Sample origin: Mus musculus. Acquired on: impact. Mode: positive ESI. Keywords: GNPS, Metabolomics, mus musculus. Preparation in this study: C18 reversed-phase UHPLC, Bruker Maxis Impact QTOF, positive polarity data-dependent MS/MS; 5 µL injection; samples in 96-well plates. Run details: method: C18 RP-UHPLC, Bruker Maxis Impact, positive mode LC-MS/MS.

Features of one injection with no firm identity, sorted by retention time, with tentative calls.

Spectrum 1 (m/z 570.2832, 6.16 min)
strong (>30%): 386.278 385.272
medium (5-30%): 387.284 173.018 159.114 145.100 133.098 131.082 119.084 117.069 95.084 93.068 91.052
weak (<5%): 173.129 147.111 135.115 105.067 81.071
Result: Composition C28H45NO9P+; not identified further. Class: Glycerophospholipids. This scan alone may not settle the call.
Fragment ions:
- 145.100: C11H13+
- 119.084: C9H11+
- 117.069: C9H9+

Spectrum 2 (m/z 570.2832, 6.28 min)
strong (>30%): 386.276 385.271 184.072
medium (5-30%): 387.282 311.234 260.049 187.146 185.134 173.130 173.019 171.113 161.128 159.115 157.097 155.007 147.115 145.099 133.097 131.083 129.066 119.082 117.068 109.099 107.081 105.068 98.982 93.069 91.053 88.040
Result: Composition C28H45NO9P+; not identified further. This scan alone may not settle the call.

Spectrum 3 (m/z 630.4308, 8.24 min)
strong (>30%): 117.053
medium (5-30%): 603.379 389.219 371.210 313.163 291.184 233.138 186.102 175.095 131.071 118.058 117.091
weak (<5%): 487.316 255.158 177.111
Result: Small ions: 131.071 C6H11O3+, 117.053 C5H9O3+. No confident formula. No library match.
